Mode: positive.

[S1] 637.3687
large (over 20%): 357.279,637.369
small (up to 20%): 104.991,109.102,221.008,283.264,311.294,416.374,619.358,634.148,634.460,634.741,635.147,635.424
Losses from the precursor: H2O to 619.358. Fragments with one fitting formula: 109.102 C8H13+. RT = 7.8 min

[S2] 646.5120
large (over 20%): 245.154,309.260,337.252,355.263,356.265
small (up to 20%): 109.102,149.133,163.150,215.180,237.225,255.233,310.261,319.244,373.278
Fragments with one fitting formula: 163.150 C12H19+, 149.133 C11H17+, 109.102 C8H13+. RT = 7.8 min

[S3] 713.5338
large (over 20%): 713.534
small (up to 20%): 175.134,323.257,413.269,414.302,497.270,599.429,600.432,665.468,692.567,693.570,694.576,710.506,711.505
Ion formula probably C42H74NaO7+. Another ion of the same compound would help confirm this. RT = 7.8 min

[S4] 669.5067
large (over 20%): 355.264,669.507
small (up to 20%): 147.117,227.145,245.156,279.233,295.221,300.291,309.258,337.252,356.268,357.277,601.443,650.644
Ion formula probably C40H70NaO6+. RT = 8.0 min.
Annotated peaks: 669.507: C40H70NaO6+ (precursor); 357.277: C22H38NaO2+; 337.252: C22H34NaO+; 245.156: C16H21O2+; 227.145: C16H19O+; 147.117: C11H15+
Ranked candidates for C40H70O6 [M+Na]+: 0.21 CCCCCCCCCCCCCCCC(=O)OC1CCC2(C)C(C1)CC(O)C1C2CC(O)C2(C)C(C(C)CCC(=O)O)CCC12; 0.06 CCCCCCCCCCCCCCCC(=O)C1CC(O)CC2CC(O)C3C(CC(O)C4(C)C(C(C)CCC(=O)O)CCC34)C21C; 0.73 other

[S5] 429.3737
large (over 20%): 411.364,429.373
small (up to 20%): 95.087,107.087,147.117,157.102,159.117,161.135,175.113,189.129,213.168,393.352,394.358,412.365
Likely formula C29H48O2 ([M+H]+, ion C29H49O2+). RT = 8.1 min.
Annotated peaks: 429.373: C29H49O2+ (precursor); 411.364: C29H47O+ loss of H2O; 393.352: C29H45+ loss of 2 H2O; 189.129: C13H17O+; 175.113: C12H15O+; 157.102: C12H13+; 147.117: C11H15+; 107.087: C8H11+; 95.087: C7H11+
Ranked candidates for C29H48O2 [M+H]+: 0.23 CCC(CCC(C)C1CCC2C3C(=O)C=C4CC(O)CCC4(C)C3CCC12C)C(C)C; 0.10 6alpha-hydroxystigmast-4-en-3-one, CCC(CCC(C)C1CCC2C3CC(O)C4=CC(=O)CCC4(C)C3CCC12C)C(C)C; 0.05 CCC(CCC(C)C1CCC2C3C(C=O)=C4CC(O)CCC4(C)C3CCC12C)C(C)C; 0.62 other

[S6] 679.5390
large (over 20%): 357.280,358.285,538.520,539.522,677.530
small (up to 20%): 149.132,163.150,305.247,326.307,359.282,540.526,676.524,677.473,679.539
A weak lead: PE-Cer 34:0;O3, C36H75N2O7P, [M+H]+. This scan alone may not settle the call. RT = 8.1 min.
Annotated peaks: 679.539: C36H76N2O7P+ (precursor); 538.520: C34H68NO3+ loss of C2H8NO4P; 357.280: C24H37O2+; 326.307: C20H40NO2+; 305.247: C15H33N2O4+; 163.150: C12H19+; 149.132: C11H17+

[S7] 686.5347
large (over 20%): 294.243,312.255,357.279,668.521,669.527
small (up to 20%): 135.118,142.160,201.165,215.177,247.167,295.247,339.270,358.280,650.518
Ion formula probably C42H72NO6+. This scan alone may not settle the call. RT = 8.1 min.
Annotated peaks: 650.518: C42H68NO4+ loss of 2 H2O; 339.270: C24H35O+; 312.255: C18H34NO3+; 294.243: C18H32NO2+; 201.165: C15H21+; 135.118: C10H15+

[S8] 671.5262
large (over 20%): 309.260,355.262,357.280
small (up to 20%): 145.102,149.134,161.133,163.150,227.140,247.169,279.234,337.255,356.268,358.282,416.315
Likely cholic acid-C18:2, CCCCCC=CCC=CCCCCCCCC(=O)OC1CCC2(C)C(C1)CC(O)C1C2CC(O)C2(C)C(C(C)CCC(=O)O)CCC12 or a close isomer (C42H70O6, [M+H]+). RT = 8.4 min.
Annotated peaks: 357.280: C24H37O2+; 337.255: C24H33O+; 309.260: C23H33+; 279.234: C18H31O2+; 163.150: C12H19+; 161.133: C12H17+; 149.134: C11H17+; 145.102: C11H13+

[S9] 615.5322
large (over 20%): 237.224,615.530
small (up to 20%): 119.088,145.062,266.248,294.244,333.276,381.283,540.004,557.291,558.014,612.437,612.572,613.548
Fragments with one fitting formula: 145.062 C5H9N2O3+. RT = 8.4 min

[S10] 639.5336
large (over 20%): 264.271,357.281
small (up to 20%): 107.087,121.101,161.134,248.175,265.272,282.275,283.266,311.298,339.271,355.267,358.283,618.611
Fragments with one fitting formula: 107.087 C8H11+. RT = 8.5 min

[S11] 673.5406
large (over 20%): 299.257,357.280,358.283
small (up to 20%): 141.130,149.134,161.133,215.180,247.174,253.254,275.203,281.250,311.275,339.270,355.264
Tentatively CCCCCCCCC=CCCCCCCCC(=O)OC1CCC2(C)C(C1)CC(O)C1C2CC(O)C2(C)C(C(C)CCC(=O)O)CCC12 or a related isomer (C42H72O6, [M+H]+). RT = 8.6 min.
Annotated peaks: 357.280: C24H37O2+; 355.264: C24H35O2+; 339.270: C24H35O+; 311.275: C23H35+; 281.250: C18H33O2+; 275.203: C18H27O2+; 253.254: C17H33O+; 215.180: C16H23+; 161.133: C12H17+; 149.134: C11H17+

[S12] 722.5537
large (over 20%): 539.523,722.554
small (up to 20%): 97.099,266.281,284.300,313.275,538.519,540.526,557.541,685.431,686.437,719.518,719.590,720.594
Probably HexCer 34:1;O2, C40H77NO8, as [M+Na]+. Another ion of the same compound would help confirm this. RT = 8.7 min.
Annotated peaks: 722.554: C40H77NNaO8+ (precursor); 539.523: C38H67O+ loss of C2H10NNaO7; 313.275: C19H37O3+

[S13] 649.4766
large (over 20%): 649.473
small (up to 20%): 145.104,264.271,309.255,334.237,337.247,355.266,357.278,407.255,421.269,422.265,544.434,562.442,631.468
Losses from the precursor: H2O to 631.468. RT = 8.7 min

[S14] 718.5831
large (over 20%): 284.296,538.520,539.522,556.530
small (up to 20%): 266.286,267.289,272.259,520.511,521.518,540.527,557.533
Probably HexCer 34:0;O3, C40H79NO9, as [M+H]+. RT = 8.7 min.
Annotated peaks: 538.520: C34H68NO3+ loss of C6H12O6; 520.511: C34H66NO2+ loss of C6H14O7; 284.296: C18H38NO+; 272.259: C16H34NO2+; 266.286: C18H36N+

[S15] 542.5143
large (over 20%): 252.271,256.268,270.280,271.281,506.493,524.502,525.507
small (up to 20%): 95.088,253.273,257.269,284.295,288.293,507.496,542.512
Ion formula C33H68NO4+; adduct and structure open. This scan alone may not settle the call. RT = 8.8 min

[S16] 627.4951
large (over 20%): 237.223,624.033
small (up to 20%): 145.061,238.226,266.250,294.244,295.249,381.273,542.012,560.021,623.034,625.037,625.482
Ion formula probably C35H67N2O7+. Some main peaks are unassigned, so the spectrum may be mixed. RT = 8.8 min

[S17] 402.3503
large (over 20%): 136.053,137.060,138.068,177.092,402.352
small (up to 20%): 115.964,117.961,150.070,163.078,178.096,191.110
Candidate ion formulas, none certain: C23H49NO2P+ 0.19. RT = 8.8 min

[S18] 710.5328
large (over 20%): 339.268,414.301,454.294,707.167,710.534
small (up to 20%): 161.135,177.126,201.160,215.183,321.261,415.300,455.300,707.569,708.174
Likely formula C42H73NO6 ([M+Na]+, ion C42H73NNaO6+). Likely class: Steroids and steroid derivatives. RT = 8.9 min.
Annotated peaks: 710.534: C42H73NNaO6+ (precursor); 454.294: C26H41NNaO4+; 339.268: C22H36NaO+; 321.261: C24H33+; 177.126: C10H18NaO+
Ranked candidates for C42H73NO6 [M+Na]+: 0.24 CCCCCCCCCCCCCCCC(=O)OC1CCC2(C)C(CCC3C2CC(O)C2(C)C(C(C)CCC(=O)NCC(=O)O)CCC32)C1; 0.08 CCCCCCCCCCCCCCCC(=O)OC1CCC2(C)C(C1)CC(O)C1C2CCC2(C)C(C(C)CCC(=O)NCC(=O)O)CCC12 (in silico); 0.04 CCCCCCCCCCCCCCCC(=O)OC1CC2CC(O)CCC2(C)C2CCC3(C)C(C(C)CCC(=O)NCC(=O)O)CCC3C12 (in silico); 0.64 other

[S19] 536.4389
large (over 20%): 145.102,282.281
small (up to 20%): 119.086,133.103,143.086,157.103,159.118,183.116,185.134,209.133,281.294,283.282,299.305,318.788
Fragments with one fitting formula: 159.118 C12H15+, 157.103 C12H13+, 145.102 C11H13+, 143.086 C11H11+, 133.103 C10H13+, 119.086 C9H11+. RT = 8.9 min

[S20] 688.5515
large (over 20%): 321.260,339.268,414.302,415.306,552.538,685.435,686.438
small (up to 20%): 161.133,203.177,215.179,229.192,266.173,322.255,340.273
Tentatively CCCCCCCCCCCCCCCC(=O)OC1CCC2(C)C(CCC3C2CC(O)C2(C)C(C(C)CCC(=O)NCC(=O)O)CCC32)C1 or a related isomer (C42H73NO6, [M+H]+). RT = 8.9 min.
Annotated peaks: 552.538: C35H70NO3+ loss of C7H4O3; 414.302: C26H40NO3+; 322.255: C23H32N+; 321.260: C24H33+; 161.133: C12H17+
Ranked candidates for C42H73NO6 [M+H]+: 0.25 CCCCCCCCCCCCCCCC(=O)OC1CCC2(C)C(CCC3C2CC(O)C2(C)C(C(C)CCC(=O)NCC(=O)O)CCC32)C1; 0.75 other

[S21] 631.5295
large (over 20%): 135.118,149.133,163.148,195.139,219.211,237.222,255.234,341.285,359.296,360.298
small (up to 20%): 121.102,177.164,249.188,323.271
Likely formula C40H70O5 ([M+H]+, ion C40H71O5+). RT = 8.9 min.
Annotated peaks: 359.296: C24H39O2+; 341.285: C24H37O+; 255.234: C16H31O2+; 249.188: C16H25O2+; 237.222: C16H29O+; 195.139: C12H19O2+; 177.164: C13H21+; 149.133: C11H17+; 135.118: C10H15+; 121.102: C9H13+
Ranked candidates for C40H70O5 [M+H]+: 0.07 CC(CCC(=O)O)C1CCC2C3CCC4CC(OC(=O)CCCCCCCCCCCCCCCO)CCC4(C)C3CCC12C (in silico); 0.03 CCCCCCCCCCCCCC(CC(=O)O)OC(=O)CCC(C)C1CCC2C3CCC4CC(O)CCC4(C)C3CCC12C (in silico); 0.90 other

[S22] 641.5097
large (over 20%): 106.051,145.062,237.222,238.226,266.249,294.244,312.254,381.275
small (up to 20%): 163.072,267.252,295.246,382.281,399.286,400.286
Likely formula C36H68N2O7 ([M+H]+, ion C36H69N2O7+). RT = 9.0 min.
Annotated peaks: 399.286: C21H39N2O5+; 381.275: C21H37N2O4+; 312.254: C18H34NO3+; 294.244: C18H32NO2+; 266.249: C17H32NO+; 237.222: C16H29O+; 163.072: C5H11N2O4+; 145.062: C5H9N2O3+; 106.051: C3H8NO3+
Ranked candidates for C36H68N2O7 [M+H]+: 0.21 Topostin D (D640), CCCCCCCCCCCCCC(CC(=O)NCC(=O)NC(CO)C(=O)O)OC(=O)CCCCCCCCCCCC(C)C; 0.20 CC(C)CCCCCCCCCCCC(=O)OC(CCCCCCCCCCC(C)C)CC(=O)NCC(=O)NC(CO)C(=O)O; 0.13 NAGlySer 15:0/16:0, CCCCCCCCCCCCCCC(=O)OC(CCCCCCCC)CCCCCCC(=O)NCC(=O)NC(CO)C(=O)O; 0.46 other

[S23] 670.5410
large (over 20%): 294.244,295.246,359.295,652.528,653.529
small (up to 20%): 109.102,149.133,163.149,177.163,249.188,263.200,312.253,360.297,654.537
Fragments with one fitting formula: 163.149 C12H19+, 149.133 C11H17+, 109.102 C8H13+. RT = 9.0 min

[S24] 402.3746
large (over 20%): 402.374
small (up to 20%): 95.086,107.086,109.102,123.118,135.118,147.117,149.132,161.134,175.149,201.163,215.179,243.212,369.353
Likely formula C27H47NO ([M+H]+, ion C27H48NO+). RT = 9.0 min.
Annotated peaks: 402.374: C27H48NO+ (precursor); 243.212: C18H27+ loss of C9H21NO; 175.149: C13H19+; 147.117: C11H15+; 135.118: C10H15+; 123.118: C9H15+; 109.102: C8H13+; 107.086: C8H11+; 95.086: C7H11+
Ranked candidates for C27H47NO [M+H]+: 0.28 CC(C)CCCC(C)C1CCC2C3CC=C4CC(NO)CCC4(C)C3CCC12C; 0.06 CNC(C)CCCC(C)C1CCC2C3CC=C4CC(O)CCC4(C)C3CCC12C; 0.05 CC(C)CCCC(C)C1CCC2C3CC=C4CC(ON)CCC4(C)C3CCC12C; 0.04 CC(C)CCCC(C)C1CCC2C3CC(=NO)C4CCCCC4(C)C3CCC12C; 0.57 other

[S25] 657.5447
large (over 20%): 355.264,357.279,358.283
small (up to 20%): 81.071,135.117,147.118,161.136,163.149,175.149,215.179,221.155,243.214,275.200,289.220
Likely formula C42H72O5 ([M+H]+, ion C42H73O5+). Likely class: Steroids and steroid derivatives. RT = 9.1 min.
Annotated peaks: 357.279: C24H37O2+; 355.264: C24H35O2+; 221.155: C14H21O2+; 175.149: C13H19+; 163.149: C12H19+; 147.118: C11H15+; 135.117: C10H15+; 81.071: C6H9+
Ranked candidates for C42H72O5 [M+H]+: 0.30 CCCCCCCCC=CCCCCCCCC(=O)OC1CCC2(C)C(CCC3C2CC(O)C2(C)C(C(C)CCC(=O)O)CCC32)C1; 0.07 CCCCCCCCC=CCCCCCCCC(=O)OC1CCC2(C)C(C1)CC(O)C1C2CCC2(C)C(C(C)CCC(=O)O)CCC12 (in silico); 0.63 other

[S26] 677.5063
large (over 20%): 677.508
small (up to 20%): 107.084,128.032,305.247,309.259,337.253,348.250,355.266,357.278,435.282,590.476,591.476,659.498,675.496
Likely formula C37H70N2O7 ([M+Na]+, ion C37H70N2NaO7+). Likely class: Carboxylic acids and derivatives. RT = 9.2 min.
Annotated peaks: 677.508: C37H70N2NaO7+ (precursor); 659.498: C37H68N2NaO6+ loss of H2O; 590.476: C34H65NNaO5+ loss of C3H5NO2; 355.266: C24H35O2+; 309.259: C23H33+; 305.247: C18H34NaO2+; 128.032: C3H7NNaO3+
Ranked candidates for C37H70N2O7 [M+Na]+: 0.48 CC(C)CCCCCCCCCCCC(=O)OC(CCCCCCCCCCCC(C)C)CC(=O)NCC(=O)NC(CO)C(=O)O; 0.11 NAGlySer 15:0/17:0, CCCCCCCCCCCCCCC(=O)OC(CCCCCCCC)CCCCCCCC(=O)NCC(=O)NC(CO)C(=O)O; 0.06 CCCC(C)CCCCCCCCCC(CC(=O)NCC(=O)NC(CO)C(=O)O)OC(=O)CCCCCCCCCCCC(C)C; 0.35 other

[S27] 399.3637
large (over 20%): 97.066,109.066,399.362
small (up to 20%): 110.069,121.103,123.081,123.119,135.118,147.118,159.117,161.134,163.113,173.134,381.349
[M+H]+ of C28H46O; best candidate, uncertain: campest-4-en-3-one, CC(C)C(C)CCC(C)C1CCC2C3CCC4=CC(=O)CCC4(C)C3CCC12C. RT = 9.3 min.
Annotated peaks: 399.362: C28H47O+ (precursor); 173.134: C13H17+; 163.113: C11H15O+; 161.134: C12H17+; 159.117: C12H15+; 147.118: C11H15+; 135.118: C10H15+; 123.081: C8H11O+; 121.103: C9H13+; 109.066: C7H9O+; 97.066: C6H9O+
Ranked candidates for C28H46O [M+H]+: 0.68 campest-4-en-3-one, CC(C)C(C)CCC(C)C1CCC2C3CCC4=CC(=O)CCC4(C)C3CCC12C; 0.03 CCC(C)CCCC(C)C1CCC2C3CCC4=CC(=O)CCC4(C)C3CCC12C; 0.29 other

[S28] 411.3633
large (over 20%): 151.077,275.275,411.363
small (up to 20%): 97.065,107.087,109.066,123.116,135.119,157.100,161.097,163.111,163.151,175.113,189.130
Ion formula probably C29H47O+. RT = 9.3 min

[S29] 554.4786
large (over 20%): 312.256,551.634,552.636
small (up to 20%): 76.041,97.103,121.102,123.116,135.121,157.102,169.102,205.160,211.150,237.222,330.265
Ion formula probably C33H64NO5+. Some main peaks are unassigned, so the spectrum may be mixed. RT = 9.3 min
